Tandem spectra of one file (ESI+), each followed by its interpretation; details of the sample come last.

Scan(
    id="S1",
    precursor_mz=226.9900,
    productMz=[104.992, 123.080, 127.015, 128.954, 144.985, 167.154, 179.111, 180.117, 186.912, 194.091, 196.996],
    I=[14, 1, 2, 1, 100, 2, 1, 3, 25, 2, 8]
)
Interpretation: Likely inorganic or metal-containing ion. It comes off at 2.7 min.

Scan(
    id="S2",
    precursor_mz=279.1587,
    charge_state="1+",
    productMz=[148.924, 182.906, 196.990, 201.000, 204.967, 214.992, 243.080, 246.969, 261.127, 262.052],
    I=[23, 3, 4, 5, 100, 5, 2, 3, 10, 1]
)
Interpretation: Composition C16H23O4+; not identified further. A better scan would help confirm this. Some main peaks are unassigned, so the spectrum may be mixed. It comes off at 2.4 min.

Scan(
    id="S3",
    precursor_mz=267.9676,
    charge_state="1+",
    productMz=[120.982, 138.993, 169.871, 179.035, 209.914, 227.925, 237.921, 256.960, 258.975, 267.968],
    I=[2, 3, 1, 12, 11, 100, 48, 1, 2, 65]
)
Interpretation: Likely inorganic or metal-containing ion. It comes off at 1.4 min.

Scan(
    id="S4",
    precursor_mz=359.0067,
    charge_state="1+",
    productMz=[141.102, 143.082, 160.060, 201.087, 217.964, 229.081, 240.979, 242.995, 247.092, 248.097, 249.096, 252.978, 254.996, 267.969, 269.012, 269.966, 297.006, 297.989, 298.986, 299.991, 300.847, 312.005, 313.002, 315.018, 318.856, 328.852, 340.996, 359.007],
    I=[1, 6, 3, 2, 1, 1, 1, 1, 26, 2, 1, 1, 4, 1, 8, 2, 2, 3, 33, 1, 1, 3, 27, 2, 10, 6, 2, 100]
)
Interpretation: Neutral losses: CH2O2 to 313.002, C2H4O2 to 298.986. Small ions: 143.082 C6H11N2O2+. No formula scored well. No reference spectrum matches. It comes off at 2.2 min.

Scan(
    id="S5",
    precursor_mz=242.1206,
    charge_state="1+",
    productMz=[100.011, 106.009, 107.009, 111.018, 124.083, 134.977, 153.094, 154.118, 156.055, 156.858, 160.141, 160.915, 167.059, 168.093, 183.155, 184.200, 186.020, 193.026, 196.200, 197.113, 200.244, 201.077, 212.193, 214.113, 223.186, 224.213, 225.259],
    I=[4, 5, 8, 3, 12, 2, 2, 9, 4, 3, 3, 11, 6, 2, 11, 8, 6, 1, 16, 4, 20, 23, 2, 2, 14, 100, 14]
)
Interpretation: Ion formula probably C12H20NO2S+. A better scan would help confirm this. Some main peaks are unassigned, so the spectrum may be mixed. It comes off at 1.6 min.

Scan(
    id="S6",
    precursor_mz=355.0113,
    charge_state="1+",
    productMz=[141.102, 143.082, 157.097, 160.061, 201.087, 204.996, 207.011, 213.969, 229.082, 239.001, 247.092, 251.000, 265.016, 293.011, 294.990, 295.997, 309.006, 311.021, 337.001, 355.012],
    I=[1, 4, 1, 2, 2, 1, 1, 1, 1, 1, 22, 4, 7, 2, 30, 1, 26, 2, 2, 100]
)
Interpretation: Neutral losses: CH2O2 to 309.006, C2H4O2 to 294.990. Small ions: 143.082 C6H11N2O2+. No formula scored well. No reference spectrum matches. It comes off at 2.1 min.

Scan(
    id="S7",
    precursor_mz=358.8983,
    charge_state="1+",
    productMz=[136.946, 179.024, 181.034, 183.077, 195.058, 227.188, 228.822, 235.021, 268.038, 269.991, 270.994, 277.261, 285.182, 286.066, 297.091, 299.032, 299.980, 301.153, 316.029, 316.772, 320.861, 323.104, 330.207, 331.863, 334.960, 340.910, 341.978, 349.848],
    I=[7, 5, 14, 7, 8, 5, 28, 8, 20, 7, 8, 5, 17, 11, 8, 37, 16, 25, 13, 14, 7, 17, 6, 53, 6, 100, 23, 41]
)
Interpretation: Likely inorganic or metal-containing ion. A better scan would help confirm this. It comes off at 1.8 min.

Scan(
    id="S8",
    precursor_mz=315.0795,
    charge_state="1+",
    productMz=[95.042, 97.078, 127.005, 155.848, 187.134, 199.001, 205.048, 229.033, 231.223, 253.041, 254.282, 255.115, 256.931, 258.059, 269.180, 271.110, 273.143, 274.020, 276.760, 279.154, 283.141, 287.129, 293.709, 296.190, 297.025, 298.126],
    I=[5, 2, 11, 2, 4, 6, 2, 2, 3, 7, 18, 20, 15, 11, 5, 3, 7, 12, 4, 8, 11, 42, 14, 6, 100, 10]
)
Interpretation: Composition C10H16N2NaO8+; not identified further. This ion alone may not settle the call. Some main peaks are unassigned, so the spectrum may be mixed. It comes off at 2.3 min.

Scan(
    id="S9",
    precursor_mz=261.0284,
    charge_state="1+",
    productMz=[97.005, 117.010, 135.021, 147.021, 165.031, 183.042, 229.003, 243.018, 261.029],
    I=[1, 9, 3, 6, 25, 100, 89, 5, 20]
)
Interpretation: Likely metal adduct ion. It comes off at 2.4 min.

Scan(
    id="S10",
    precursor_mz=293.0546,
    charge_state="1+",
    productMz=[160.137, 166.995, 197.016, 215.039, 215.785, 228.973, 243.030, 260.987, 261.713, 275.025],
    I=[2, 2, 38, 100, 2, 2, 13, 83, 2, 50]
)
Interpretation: Likely inorganic or metal-containing ion. A better scan would help confirm this. It comes off at 2.4 min.

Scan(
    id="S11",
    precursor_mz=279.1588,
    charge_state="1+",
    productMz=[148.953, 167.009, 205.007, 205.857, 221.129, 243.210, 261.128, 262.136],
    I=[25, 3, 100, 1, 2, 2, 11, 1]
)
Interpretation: Composition C16H23O4+; not identified further. A better scan would help confirm this. Some main peaks are unassigned, so the spectrum may be mixed. It comes off at 1.7 min.

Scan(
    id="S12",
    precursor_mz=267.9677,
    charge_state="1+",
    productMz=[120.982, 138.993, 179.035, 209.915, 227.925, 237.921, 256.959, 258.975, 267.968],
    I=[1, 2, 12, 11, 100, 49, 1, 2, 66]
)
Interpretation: Likely inorganic or metal-containing ion. It comes off at 1.8 min.

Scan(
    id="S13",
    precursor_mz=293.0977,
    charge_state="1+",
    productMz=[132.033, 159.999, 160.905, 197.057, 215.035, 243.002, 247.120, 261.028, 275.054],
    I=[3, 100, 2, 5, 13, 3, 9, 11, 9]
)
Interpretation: Composition C10H17N2O8+; not identified further. A better scan would help confirm this. It comes off at 2.3 min.

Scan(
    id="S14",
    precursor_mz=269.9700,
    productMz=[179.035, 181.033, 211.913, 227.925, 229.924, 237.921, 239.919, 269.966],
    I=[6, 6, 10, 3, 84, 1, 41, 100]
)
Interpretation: Likely inorganic or metal-containing ion. It comes off at 1.6 min.

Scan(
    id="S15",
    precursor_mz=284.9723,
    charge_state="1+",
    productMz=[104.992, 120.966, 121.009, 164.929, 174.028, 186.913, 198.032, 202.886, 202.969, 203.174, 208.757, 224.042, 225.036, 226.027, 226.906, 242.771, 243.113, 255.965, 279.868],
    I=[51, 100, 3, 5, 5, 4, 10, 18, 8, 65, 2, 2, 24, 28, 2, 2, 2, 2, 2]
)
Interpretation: Reads as salt cluster ion (C6H9O6Na3K+). It comes off at 2.7 min.

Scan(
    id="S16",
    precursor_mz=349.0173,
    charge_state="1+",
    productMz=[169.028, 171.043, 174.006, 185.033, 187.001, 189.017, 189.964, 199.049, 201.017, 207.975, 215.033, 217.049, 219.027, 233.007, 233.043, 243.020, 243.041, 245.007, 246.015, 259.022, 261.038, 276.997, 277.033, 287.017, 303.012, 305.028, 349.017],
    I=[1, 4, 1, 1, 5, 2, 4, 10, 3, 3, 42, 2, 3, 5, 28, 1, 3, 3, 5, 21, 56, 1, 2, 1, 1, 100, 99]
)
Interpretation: Neutral losses: CO2 to 305.028. Formula candidates: C9H10N4O9P+ (90% of fragment height). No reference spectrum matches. It comes off at 2.2 min.

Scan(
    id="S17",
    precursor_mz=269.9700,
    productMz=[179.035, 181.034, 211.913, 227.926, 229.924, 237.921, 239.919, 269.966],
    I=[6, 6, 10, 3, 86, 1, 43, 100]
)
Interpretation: Likely inorganic or metal-containing ion. It comes off at 2.0 min.

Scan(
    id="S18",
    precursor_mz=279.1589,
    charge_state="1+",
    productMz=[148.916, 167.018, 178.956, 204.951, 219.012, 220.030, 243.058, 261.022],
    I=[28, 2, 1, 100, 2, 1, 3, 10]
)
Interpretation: Composition C16H23O4+; not identified further. A better scan would help confirm this. Some main peaks are unassigned, so the spectrum may be mixed. It comes off at 1.2 min.

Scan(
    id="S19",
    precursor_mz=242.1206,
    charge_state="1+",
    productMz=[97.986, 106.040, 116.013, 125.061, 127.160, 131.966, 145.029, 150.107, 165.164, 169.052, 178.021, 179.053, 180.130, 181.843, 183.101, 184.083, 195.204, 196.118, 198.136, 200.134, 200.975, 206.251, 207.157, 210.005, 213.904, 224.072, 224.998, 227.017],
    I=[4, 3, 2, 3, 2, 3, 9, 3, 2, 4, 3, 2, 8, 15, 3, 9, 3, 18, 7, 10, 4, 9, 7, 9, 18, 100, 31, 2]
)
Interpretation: Ion formula probably C12H20NO2S+. A better scan would help confirm this. Some main peaks are unassigned, so the spectrum may be mixed. It comes off at 2.3 min.

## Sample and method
Source: Homo sapiens
MS platform: LTQ Velos ETD
Run details: method: LC-MS/MS lipidomics positive mode; clinical group: undiagnosed disease network participant (proband or relative); material: blood plasma
Study: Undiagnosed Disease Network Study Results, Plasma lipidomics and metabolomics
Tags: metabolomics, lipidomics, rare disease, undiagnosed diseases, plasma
